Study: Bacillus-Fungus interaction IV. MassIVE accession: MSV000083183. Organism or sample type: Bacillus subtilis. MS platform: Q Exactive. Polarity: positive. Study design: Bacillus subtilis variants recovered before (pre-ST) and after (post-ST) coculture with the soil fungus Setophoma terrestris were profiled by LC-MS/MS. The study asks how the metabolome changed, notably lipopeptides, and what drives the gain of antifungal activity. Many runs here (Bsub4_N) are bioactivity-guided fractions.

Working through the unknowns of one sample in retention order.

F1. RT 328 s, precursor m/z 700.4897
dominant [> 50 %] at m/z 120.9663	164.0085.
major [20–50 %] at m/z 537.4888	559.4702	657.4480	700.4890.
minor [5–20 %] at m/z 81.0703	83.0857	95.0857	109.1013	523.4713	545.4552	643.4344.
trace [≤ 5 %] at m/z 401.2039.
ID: Ion C36H72NNaO8P+, likely [M+Na]+ of C36H72NO8P; structure open. Likely class: Glycerophospholipids.
Candidates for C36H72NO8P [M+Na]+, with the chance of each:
  CCCCCCCCCCCCCCC(=O)OCC(COP(=O)(O)OCCNC)OC(=O)CCCCCCCCCCCCCC, p=30%
  CCCCCCCCCCCCCCC(=O)OCC(COP(=O)(O)OCCCN)OC(=O)CCCCCCCCCCCCCC, p=4%
  not listed, p=66%
Fragment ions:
  81.0703: C6H9+
  83.0857: C6H11+
  95.0857: C7H11+
  109.1013: C8H13+
  164.0085: C2H8NNaO4P+
  537.4888: C34H65O4+ (loss of C2H7NNaO4P)
  559.4702: C34H64NaO4+ (loss of C2H8NO4P)
  657.4480: C34H67NaO8P+ (loss of C2H5N)
  700.4890: C36H72NNaO8P+ precursor

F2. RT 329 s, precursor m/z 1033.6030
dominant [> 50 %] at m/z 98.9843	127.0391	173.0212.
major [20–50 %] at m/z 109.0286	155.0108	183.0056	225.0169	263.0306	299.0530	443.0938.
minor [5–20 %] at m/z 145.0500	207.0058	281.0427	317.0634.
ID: By mass alone: 127.0391 C6H7O3+, 109.0286 C6H5O2+.

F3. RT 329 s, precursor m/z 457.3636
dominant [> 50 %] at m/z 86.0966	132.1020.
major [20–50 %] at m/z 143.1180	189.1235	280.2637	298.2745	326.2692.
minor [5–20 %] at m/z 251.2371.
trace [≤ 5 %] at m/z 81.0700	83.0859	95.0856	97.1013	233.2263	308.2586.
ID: Ion C25H49N2O5+, likely [M+H]+ of C25H48N2O5; structure open. Likely class: Carboxylic acids and derivatives.
Fragment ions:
  86.0966: C5H12N+
  97.1013: C7H13+
  132.1020: C6H14NO2+
  143.1180: C7H15N2O+
  189.1235: C8H17N2O3+
  251.2371: C17H31O+
  280.2637: C18H34NO+ (loss of C7H15NO4)
  298.2745: C18H36NO2+ (loss of C7H13NO3)
  326.2692: C19H36NO3+ (loss of C6H13NO2)

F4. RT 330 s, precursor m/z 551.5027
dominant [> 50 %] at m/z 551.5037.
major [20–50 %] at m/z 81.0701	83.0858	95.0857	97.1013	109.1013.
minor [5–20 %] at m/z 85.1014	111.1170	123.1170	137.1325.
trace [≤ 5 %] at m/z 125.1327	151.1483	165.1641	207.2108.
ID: Best ion formula, uncertain: C35H67O4+. Likely class: Glycerolipids.
Fragment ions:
  81.0701: C6H9+
  83.0858: C6H11+
  85.1014: C6H13+
  95.0857: C7H11+
  97.1013: C7H13+
  109.1013: C8H13+
  111.1170: C8H15+
  123.1170: C9H15+
  125.1327: C9H17+
  137.1325: C10H17+
  151.1483: C11H19+
  165.1641: C12H21+
  551.5037: C35H67O4+ precursor

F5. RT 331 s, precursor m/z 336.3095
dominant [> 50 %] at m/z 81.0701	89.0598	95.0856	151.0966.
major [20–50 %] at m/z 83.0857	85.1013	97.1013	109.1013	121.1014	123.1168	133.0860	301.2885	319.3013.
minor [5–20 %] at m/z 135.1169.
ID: Likely Triethylene Glycol Monododecyl Ether, CCCCCCCCCCCCOCCOCCOCCO or a close isomer (C18H38O4, [M+NH4]+).
Candidates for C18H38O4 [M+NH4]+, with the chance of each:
  Triethylene Glycol Monododecyl Ether, CCCCCCCCCCCCOCCOCCOCCO, p=77%
  2-[2-[2-(3-methylundecoxy)ethoxy]ethoxy]ethanol, CCCCCCCCC(C)CCOCCOCCOCCO, p=3%
  not listed, p=20%
Fragment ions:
  81.0701: C6H9+
  83.0857: C6H11+
  85.1013: C6H13+
  95.0856: C7H11+
  97.1013: C7H13+
  109.1013: C8H13+
  121.1014: C9H13+
  123.1168: C9H15+
  135.1169: C10H15+
  151.0966: C6H15O4+ (loss of C12H27N)

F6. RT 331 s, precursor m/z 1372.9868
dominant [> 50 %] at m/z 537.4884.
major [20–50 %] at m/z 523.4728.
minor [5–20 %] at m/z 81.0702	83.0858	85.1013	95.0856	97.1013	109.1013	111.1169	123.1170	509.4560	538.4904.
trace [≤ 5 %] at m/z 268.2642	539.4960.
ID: By mass alone: 123.1170 C9H15+, 111.1169 C8H15+, 109.1013 C8H13+, 97.1013 C7H13+, 95.0856 C7H11+, 85.1013 C6H13+, 83.0858 C6H11+, 81.0702 C6H9+.

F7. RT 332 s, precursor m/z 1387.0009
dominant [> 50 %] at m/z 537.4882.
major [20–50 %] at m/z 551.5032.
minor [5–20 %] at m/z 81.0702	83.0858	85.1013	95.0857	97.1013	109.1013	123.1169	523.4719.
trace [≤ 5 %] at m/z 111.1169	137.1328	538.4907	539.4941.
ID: By mass alone: 123.1169 C9H15+, 109.1013 C8H13+, 97.1013 C7H13+, 95.0857 C7H11+, 85.1013 C6H13+, 83.0858 C6H11+, 81.0702 C6H9+.

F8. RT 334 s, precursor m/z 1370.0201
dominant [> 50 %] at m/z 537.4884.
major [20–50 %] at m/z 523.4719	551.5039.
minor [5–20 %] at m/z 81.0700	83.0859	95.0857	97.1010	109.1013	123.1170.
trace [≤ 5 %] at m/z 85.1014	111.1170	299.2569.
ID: Best ion formula, uncertain: C70H145O24+. Another ion of the same compound would help confirm this. Much of the strong signal is not assigned to this ion.

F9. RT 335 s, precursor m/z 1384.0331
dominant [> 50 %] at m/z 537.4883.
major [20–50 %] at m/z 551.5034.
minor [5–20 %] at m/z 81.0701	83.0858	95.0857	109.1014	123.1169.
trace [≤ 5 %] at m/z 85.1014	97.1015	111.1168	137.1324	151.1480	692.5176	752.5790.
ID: Composition C74H149N2O16P2+; not identified further. Another ion of the same compound would help confirm this. Much of the strong signal is not assigned to this ion.

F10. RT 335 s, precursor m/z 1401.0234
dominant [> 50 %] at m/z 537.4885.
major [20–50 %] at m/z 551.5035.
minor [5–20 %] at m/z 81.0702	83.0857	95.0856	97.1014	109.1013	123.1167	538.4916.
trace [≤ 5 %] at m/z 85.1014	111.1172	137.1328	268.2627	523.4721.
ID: By mass alone: 123.1167 C9H15+, 109.1013 C8H13+, 97.1014 C7H13+, 95.0856 C7H11+, 83.0857 C6H11+, 81.0702 C6H9+.

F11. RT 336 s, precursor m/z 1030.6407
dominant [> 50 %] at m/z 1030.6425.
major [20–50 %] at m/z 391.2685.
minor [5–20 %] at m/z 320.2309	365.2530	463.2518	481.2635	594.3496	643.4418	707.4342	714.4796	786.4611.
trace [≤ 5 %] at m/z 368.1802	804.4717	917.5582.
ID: Ion C51H89N7NaO13+, likely [M+Na]+ of C51H89N7O13; structure open.
Candidates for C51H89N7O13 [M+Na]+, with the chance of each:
  Surfactin A, CC(C)CCCCCCCC1CC(=O)NC(CCC(=O)O)C(=O)NC(CC(C)C)C(=O)NC(CC(C)C)C(=O)NC(C(C)C)C(=O)NC(CC(=O)O)C(=O)NC(CC(C)C)C(=O)NC(CC(C)C)C(=O)O1, p=17%
  CCC(C)C1NC(=O)C(CC(C)C)NC(=O)C(CC(=O)O)NC(=O)C(C(C)C)NC(=O)C(CC(C)C)NC(=O)C(CC(C)C)NC(=O)C(CCC(=O)O)NC(=O)CC(CCCCCCCC(C)C)OC1=O, p=8%
  CCC(C)CCCCCCC1CC(=O)NC(CCC(=O)O)C(=O)NC(CC(C)C)C(=O)NC(CC(C)C)C(=O)NC(C(C)C)C(=O)NC(CC(=O)O)C(=O)NC(CC(C)C)C(=O)NC(CC(C)C)C(=O)O1, p=8%
  CCC(C)CCCCCCC1CC(=O)NC(CCC(=O)O)C(=O)NC(CC(C)C)C(=O)NC(CC(C)C)C(=O)NC(C(C)C)C(=O)NC(CC(=O)O)C(=O)NC(CC(C)C)C(=O)NC(C(C)CC)C(=O)O1, p=6%
  Gageostatin C, CCC(C)CC(C)CCCC=CC(=O)NC(CCC(=O)O)C(=O)NC(CC(C)C)C(=O)NC(CC(C)C)C(=O)NC(C(=O)NC(CC(=O)O)C(=O)NC(CC(C)C)C(=O)NC(CC(C)C)C(=O)O)C(C)C, p=3%
  not listed, p=58%

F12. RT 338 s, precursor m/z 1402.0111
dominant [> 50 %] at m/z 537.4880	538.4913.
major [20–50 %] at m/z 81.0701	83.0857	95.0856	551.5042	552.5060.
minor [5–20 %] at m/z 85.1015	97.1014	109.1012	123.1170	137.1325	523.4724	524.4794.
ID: By mass alone: 137.1325 C10H17+, 123.1170 C9H15+, 109.1012 C8H13+, 97.1014 C7H13+, 95.0856 C7H11+, 85.1015 C6H13+, 83.0857 C6H11+, 81.0701 C6H9+.

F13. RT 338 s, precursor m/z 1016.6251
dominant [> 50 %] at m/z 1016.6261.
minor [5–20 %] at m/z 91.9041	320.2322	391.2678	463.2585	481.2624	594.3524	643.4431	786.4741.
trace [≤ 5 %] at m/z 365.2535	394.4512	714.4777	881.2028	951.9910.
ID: Ion C50H87N7NaO13+, likely [M+Na]+ of C50H87N7O13; structure open. Likely class: Peptidomimetics.
Candidates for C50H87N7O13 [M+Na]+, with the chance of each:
  Lipopeptide NO, CC(C)CCCCCCC1CC(=O)NC(CCC(=O)O)C(=O)NC(CC(C)C)C(=O)NC(CC(C)C)C(=O)NC(C(C)C)C(=O)NC(CC(=O)O)C(=O)NC(CC(C)C)C(=O)NC(CC(C)C)C(=O)O1, p=16%
  CCCCCCCCCC1CC(=O)NC(CCC(=O)O)C(=O)NC(CC(C)C)C(=O)NC(CC(C)C)C(=O)NC(C(C)C)C(=O)NC(CC(=O)O)C(=O)NC(CC(C)C)C(=O)NC(CC(C)C)C(=O)O1, p=10%
  CC(C)CCCCCCCC1CC(=O)NC(CCC(=O)O)C(=O)NC(CC(C)C)C(=O)NC(CC(C)C)C(=O)NC(C(C)C)C(=O)NC(CC(=O)O)C(=O)NC(CC(C)C)C(=O)NC(C(C)C)C(=O)O1, p=5%
  not listed, p=69%

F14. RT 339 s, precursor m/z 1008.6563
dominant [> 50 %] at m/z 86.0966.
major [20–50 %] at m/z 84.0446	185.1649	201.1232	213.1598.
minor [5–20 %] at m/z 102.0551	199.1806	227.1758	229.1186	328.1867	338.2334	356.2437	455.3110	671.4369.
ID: Ion C51H90N7O13+, likely [M+H]+ of C51H89N7O13; structure open. Likely class: Peptidomimetics.
Candidates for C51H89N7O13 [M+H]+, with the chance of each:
  CC(C)CCCCCCCCC1CC(=O)NC(CCC(=O)O)C(=O)NC(CC(C)C)C(=O)NC(CC(C)C)C(=O)NC(C(C)C)C(=O)NC(CC(=O)O)C(=O)NC(CC(C)C)C(=O)NC(C(C)C)C(=O)O1, p=27%
  CCCCCCCCCCCC1CC(=O)NC(CCC(=O)O)C(=O)NC(CC(C)C)C(=O)NC(CC(C)C)C(=O)NC(C(C)C)C(=O)NC(CC(=O)O)C(=O)NC(CC(C)C)C(=O)NC(C(C)C)C(=O)O1 (in silico), p=5%
  CCC(C)CCCCCCCC1CC(=O)NC(CCC(=O)O)C(=O)NC(CC(C)C)C(=O)NC(CC(C)C)C(=O)NC(C(C)C)C(=O)NC(CC(=O)O)C(=O)NC(CC(C)C)C(=O)NC(C(C)C)C(=O)O1, p=4%
  not listed, p=64%
Fragment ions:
  84.0446: C4H6NO+
  86.0966: C5H12N+
  102.0551: C4H8NO2+
  185.1649: C10H21N2O+
  199.1806: C11H23N2O+
  201.1232: C9H17N2O3+
  213.1598: C11H21N2O2+
  227.1758: C12H23N2O2+
  229.1186: C10H17N2O4+
  328.1867: C15H26N3O5+
  455.3110: C24H43N2O6+

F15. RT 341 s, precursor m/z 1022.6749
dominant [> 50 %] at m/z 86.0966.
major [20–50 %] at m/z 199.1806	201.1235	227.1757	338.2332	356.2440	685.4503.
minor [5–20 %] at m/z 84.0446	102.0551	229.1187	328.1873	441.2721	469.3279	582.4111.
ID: Ion C52H92N7O13+, likely [M+H]+ of C52H91N7O13; structure open. Likely class: Peptidomimetics.
Candidates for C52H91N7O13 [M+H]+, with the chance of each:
  Surfactin B, CC(C)CCCCCCCCC1CC(=O)NC(CCC(=O)O)C(=O)NC(CC(C)C)C(=O)NC(CC(C)C)C(=O)NC(C(C)C)C(=O)NC(CC(=O)O)C(=O)NC(CC(C)C)C(=O)NC(CC(C)C)C(=O)O1, p=30%
  CCC(C)CCCCCCCC1CC(=O)NC(CCC(=O)O)C(=O)NC(CC(C)C)C(=O)NC(CC(C)C)C(=O)NC(C(C)C)C(=O)NC(CC(=O)O)C(=O)NC(CC(C)C)C(=O)NC(CC(C)C)C(=O)O1, p=17%
  CCC(C)C1NC(=O)C(CC(C)C)NC(=O)C(CC(=O)O)NC(=O)C(C(C)C)NC(=O)C(CC(C)C)NC(=O)C(CC(C)C)NC(=O)C(CCC(=O)O)NC(=O)CC(CCCCCCCCC(C)C)OC1=O, p=16%
  Surfactin, CCCCCCCCCCCC1CC(=O)NC(CCC(=O)O)C(=O)NC(CC(C)C)C(=O)NC(CC(C)C)C(=O)NC(C(C)C)C(=O)NC(CC(=O)O)C(=O)NC(CC(C)C)C(=O)NC(CC(C)C)C(=O)O1, p=9%
  not listed, p=28%
Fragment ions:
  84.0446: C4H6NO+
  86.0966: C5H12N+
  102.0551: C4H8NO2+
  199.1806: C11H23N2O+
  201.1235: C9H17N2O3+
  227.1757: C12H23N2O2+
  229.1187: C10H17N2O4+
  441.2721: C21H37N4O6+

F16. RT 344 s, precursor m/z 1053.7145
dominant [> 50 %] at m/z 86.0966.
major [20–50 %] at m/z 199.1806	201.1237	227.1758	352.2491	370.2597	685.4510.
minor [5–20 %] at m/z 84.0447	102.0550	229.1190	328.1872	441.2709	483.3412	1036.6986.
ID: Tentatively CCCCCCCCCCCCC1CC(=O)NC(CCC(=O)O)C(=O)NC(CC(C)C)C(=O)NC(CC(C)C)C(=O)NC(C(C)C)C(=O)NC(CC(=O)O)C(=O)NC(CC(C)C)C(=O)NC(CC(C)C)C(=O)O1 or a related isomer (C53H93N7O13, [M+NH4]+). Likely class: Peptidomimetics.
Candidates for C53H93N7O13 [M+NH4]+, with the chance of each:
  CCCCCCCCCCCCC1CC(=O)NC(CCC(=O)O)C(=O)NC(CC(C)C)C(=O)NC(CC(C)C)C(=O)NC(C(C)C)C(=O)NC(CC(=O)O)C(=O)NC(CC(C)C)C(=O)NC(CC(C)C)C(=O)O1, p=6%
  Surfactin C, CC(C)CCCCCCCCCC1CC(O)=NC(CCC(=O)O)C(O)=NC(CC(C)C)C(O)=NC(CC(C)C)C(O)=NC(C(C)C)C(O)=NC(CC(=O)O)C(O)=NC(CC(C)C)C(O)=NC(CC(C)C)C(=O)O1, p=6%
  not listed, p=88%
Fragment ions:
  84.0447: C4H6NO+
  86.0966: C5H12N+
  102.0550: C4H8NO2+
  199.1806: C11H23N2O+
  201.1237: C9H17N2O3+
  227.1758: C12H23N2O2+

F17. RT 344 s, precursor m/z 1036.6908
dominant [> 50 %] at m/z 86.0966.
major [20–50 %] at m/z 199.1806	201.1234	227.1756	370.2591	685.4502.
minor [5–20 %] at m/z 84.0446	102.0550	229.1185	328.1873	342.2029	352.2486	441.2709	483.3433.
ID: Ion C53H94N7O13+, likely [M+H]+ of C53H93N7O13; structure open. Likely class: Peptidomimetics.
Candidates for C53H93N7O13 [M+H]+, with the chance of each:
  Surfactin C, CC(C)CCCCCCCCCC1CC(O)=NC(CCC(=O)O)C(O)=NC(CC(C)C)C(O)=NC(CC(C)C)C(O)=NC(C(C)C)C(O)=NC(CC(=O)O)C(O)=NC(CC(C)C)C(O)=NC(CC(C)C)C(=O)O1, p=30%
  CCCCCCCCCCCCC1CC(=O)NC(CCC(=O)O)C(=O)NC(CC(C)C)C(=O)NC(CC(C)C)C(=O)NC(C(C)C)C(=O)NC(CC(=O)O)C(=O)NC(CC(C)C)C(=O)NC(CC(C)C)C(=O)O1, p=15%
  CC(C)CCCCCCCCCCC1OC(=O)C(CC(C)C)NC(=O)C(CC(C)C)NC(=O)C(CC(=O)O)NC(=O)C(C(C)C)NC(=O)C(CC(C)C)NC(=O)C(CC(C)C)NC(=O)C(CCC(=O)O)NC1=O, p=7%
  CCC(C)CCCCCCCCC1CC(O)=NC(CCC(=O)O)C(O)=NC(CC(C)C)C(O)=NC(CC(C)C)C(O)=NC(C(C)C)C(O)=NC(CC(=O)O)C(O)=NC(CC(C)C)C(O)=NC(CC(C)C)C(=O)O1, p=6%
  CCC(C)CCCCCCCCC1CC(=O)NC(CCC(=O)O)C(=O)NC(CC(C)C)C(=O)NC(CC(C)C)C(=O)NC(C(C)C)C(=O)NC(CC(=O)O)C(=O)NC(CC(C)C)C(=O)NC(C(C)CC)C(=O)O1, p=5%
  not listed, p=37%
Fragment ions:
  84.0446: C4H6NO+
  86.0966: C5H12N+
  102.0550: C4H8NO2+
  199.1806: C11H23N2O+
  201.1234: C9H17N2O3+
  227.1756: C12H23N2O2+
  229.1185: C10H17N2O4+

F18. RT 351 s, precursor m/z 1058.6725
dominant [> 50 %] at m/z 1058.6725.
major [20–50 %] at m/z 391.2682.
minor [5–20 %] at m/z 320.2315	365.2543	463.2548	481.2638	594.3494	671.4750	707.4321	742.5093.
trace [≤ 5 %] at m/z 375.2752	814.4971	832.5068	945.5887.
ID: Ion C53H93N7NaO13+, likely [M+Na]+ of C53H93N7O13; structure open. Likely class: Peptidomimetics.
Candidates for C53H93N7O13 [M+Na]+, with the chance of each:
  Surfactin C, CC(C)CCCCCCCCCC1CC(O)=NC(CCC(=O)O)C(O)=NC(CC(C)C)C(O)=NC(CC(C)C)C(O)=NC(C(C)C)C(O)=NC(CC(=O)O)C(O)=NC(CC(C)C)C(O)=NC(CC(C)C)C(=O)O1, p=30%
  CC(C)CCCCCCCCCCC1OC(=O)C(CC(C)C)NC(=O)C(CC(C)C)NC(=O)C(CC(=O)O)NC(=O)C(C(C)C)NC(=O)C(CC(C)C)NC(=O)C(CC(C)C)NC(=O)C(CCC(=O)O)NC1=O, p=10%
  CCCCCCCCCCCCC1CC(=O)NC(CCC(=O)O)C(=O)NC(CC(C)C)C(=O)NC(CC(C)C)C(=O)NC(C(C)C)C(=O)NC(CC(=O)O)C(=O)NC(CC(C)C)C(=O)NC(CC(C)C)C(=O)O1, p=10%
  CCC(C)CCCCCCCCC1CC(O)=NC(CCC(=O)O)C(O)=NC(CC(C)C)C(O)=NC(CC(C)C)C(O)=NC(C(C)C)C(O)=NC(CC(=O)O)C(O)=NC(CC(C)C)C(O)=NC(CC(C)C)C(=O)O1, p=6%
  CCC(C)CCCCCCCCC1CC(=O)NC(CCC(=O)O)C(=O)NC(CC(C)C)C(=O)NC(CC(C)C)C(=O)NC(C(C)C)C(=O)NC(CC(=O)O)C(=O)NC(CC(C)C)C(=O)NC(C(C)CC)C(=O)O1, p=6%
  not listed, p=38%
Fragment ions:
  320.2315: C16H31N3NaO2+
  1058.6725: C53H93N7NaO13+ precursor

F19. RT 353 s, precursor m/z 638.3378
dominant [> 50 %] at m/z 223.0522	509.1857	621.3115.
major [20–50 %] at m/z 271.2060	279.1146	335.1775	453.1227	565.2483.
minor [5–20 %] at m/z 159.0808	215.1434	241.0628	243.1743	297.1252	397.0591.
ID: Tentatively CC(C)(C)c1ccc(OP2OCC3(CO2)COP(=O)(Oc2ccc(C(C)(C)C)cc2C(C)(C)C)OC3)c(C(C)(C)C)c1 (C33H50O7P2, [M+NH4]+).
Candidates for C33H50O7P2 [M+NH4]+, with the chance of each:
  CC(C)(C)c1ccc(OP2OCC3(CO2)COP(=O)(Oc2ccc(C(C)(C)C)cc2C(C)(C)C)OC3)c(C(C)(C)C)c1, p=54%
  not listed, p=46%
Fragment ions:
  159.0808: C11H11O+
  215.1434: C15H19O+
  223.0522: C11H12O3P+
  241.0628: C11H14O4P+
  243.1743: C17H23O+
  271.2060: C19H27O+
  279.1146: C15H20O3P+
  297.1252: C15H22O4P+
  335.1775: C19H28O3P+
  397.0591: C17H19O7P2+
  453.1227: C21H27O7P2+ (loss of C12H27N)
  509.1857: C25H35O7P2+ (loss of C8H19N)
  565.2483: C29H43O7P2+ (loss of C4H11N)
  621.3115: C33H51O7P2+ (loss of NH3)

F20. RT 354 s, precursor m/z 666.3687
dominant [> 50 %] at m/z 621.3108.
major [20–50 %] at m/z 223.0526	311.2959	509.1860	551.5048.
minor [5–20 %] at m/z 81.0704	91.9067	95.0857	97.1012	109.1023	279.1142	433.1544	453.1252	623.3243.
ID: Losses from the precursor: C2H7N to 621.3108. By mass alone: 97.1012 C7H13+, 95.0857 C7H11+, 81.0704 C6H9+.

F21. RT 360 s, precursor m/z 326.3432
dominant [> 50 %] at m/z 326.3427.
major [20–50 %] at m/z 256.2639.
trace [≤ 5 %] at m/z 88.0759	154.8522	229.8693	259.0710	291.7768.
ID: Tentatively amylamine-C16:0, CCCCCCCCCCCCCCCC(=O)NCCCCC or a related isomer (C21H43NO, [M+H]+).
Candidates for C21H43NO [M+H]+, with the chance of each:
  amylamine-C16:0, CCCCCCCCCCCCCCCC(=O)NCCCCC, p=23%
  not listed, p=77%
Fragment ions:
  88.0759: C4H10NO+
  256.2639: C16H34NO+ (loss of C5H10)
  326.3427: C21H44NO+ precursor

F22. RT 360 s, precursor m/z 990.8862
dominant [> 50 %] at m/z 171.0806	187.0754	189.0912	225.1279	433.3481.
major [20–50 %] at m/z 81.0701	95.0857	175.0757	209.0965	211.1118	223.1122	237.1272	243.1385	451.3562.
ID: By mass alone: 95.0857 C7H11+, 81.0701 C6H9+.

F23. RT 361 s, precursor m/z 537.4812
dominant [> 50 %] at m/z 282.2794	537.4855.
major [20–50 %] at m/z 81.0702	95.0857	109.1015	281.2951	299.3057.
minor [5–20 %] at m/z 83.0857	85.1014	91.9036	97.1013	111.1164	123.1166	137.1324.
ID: By mass alone: 137.1324 C10H17+, 123.1166 C9H15+, 111.1164 C8H15+, 109.1015 C8H13+, 97.1013 C7H13+, 95.0857 C7H11+, 85.1014 C6H13+, 83.0857 C6H11+, 81.0702 C6H9+. Ranked ion formulas (unconfirmed): C33H65N2OS+ (score 0.44, explains 84%).

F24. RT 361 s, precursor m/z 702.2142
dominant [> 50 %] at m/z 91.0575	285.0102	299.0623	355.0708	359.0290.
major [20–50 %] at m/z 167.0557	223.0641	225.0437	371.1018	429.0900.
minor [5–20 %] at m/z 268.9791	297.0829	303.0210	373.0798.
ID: Likely siloxane background ion.

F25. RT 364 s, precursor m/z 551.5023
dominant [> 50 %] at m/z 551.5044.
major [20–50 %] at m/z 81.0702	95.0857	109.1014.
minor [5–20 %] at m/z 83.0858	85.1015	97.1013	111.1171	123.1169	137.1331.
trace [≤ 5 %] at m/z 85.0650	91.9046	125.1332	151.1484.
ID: Best ion formula, uncertain: C35H67O4+. Likely class: Glycerolipids.
Fragment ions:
  81.0702: C6H9+
  83.0858: C6H11+
  85.0650: C5H9O+
  85.1015: C6H13+
  95.0857: C7H11+
  97.1013: C7H13+
  109.1014: C8H13+
  111.1171: C8H15+
  123.1169: C9H15+
  125.1332: C9H17+
  137.1331: C10H17+
  151.1484: C11H19+
  551.5044: C35H67O4+ precursor

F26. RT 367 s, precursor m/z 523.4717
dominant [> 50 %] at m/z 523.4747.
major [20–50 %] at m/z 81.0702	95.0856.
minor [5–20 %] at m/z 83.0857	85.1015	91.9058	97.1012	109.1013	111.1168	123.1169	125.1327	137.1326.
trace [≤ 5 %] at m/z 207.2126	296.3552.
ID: Best ion formula, uncertain: C33H63O4+.
Fragment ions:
  81.0702: C6H9+
  83.0857: C6H11+
  85.1015: C6H13+
  95.0856: C7H11+
  97.1012: C7H13+
  109.1013: C8H13+
  111.1168: C8H15+
  123.1169: C9H15+
  125.1327: C9H17+
  137.1326: C10H17+
  523.4747: C33H63O4+ precursor

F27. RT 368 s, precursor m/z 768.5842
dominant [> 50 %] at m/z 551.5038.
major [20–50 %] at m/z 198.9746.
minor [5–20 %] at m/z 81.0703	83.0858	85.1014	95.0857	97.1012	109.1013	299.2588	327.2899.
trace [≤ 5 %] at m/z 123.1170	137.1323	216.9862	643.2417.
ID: By mass alone: 109.1013 C8H13+, 97.1012 C7H13+, 95.0857 C7H11+, 85.1014 C6H13+, 83.0858 C6H11+, 81.0703 C6H9+.

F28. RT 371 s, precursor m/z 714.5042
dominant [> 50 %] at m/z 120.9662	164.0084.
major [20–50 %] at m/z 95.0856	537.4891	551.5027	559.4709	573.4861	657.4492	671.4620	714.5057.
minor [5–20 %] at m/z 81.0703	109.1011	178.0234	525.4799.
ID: Composition C37H74NNaO8P+; not identified further. Likely class: Glycerophospholipids.
Fragment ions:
  81.0703: C6H9+
  95.0856: C7H11+
  109.1011: C8H13+
  164.0084: C2H8NNaO4P+
  178.0234: C3H10NNaO4P+
  537.4891: C34H65O4+ (loss of C3H9NNaO4P)
  573.4861: C35H66NaO4+ (loss of C2H8NO4P)
  657.4492: C34H67NaO8P+ (loss of C3H7N)
  671.4620: C35H69NaO8P+ (loss of C2H5N)
  714.5057: C37H74NNaO8P+ precursor

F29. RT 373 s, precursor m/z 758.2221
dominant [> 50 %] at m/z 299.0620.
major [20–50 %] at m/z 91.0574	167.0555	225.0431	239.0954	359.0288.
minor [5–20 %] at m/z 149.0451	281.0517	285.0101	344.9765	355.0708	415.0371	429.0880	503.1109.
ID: Likely siloxane background ion.
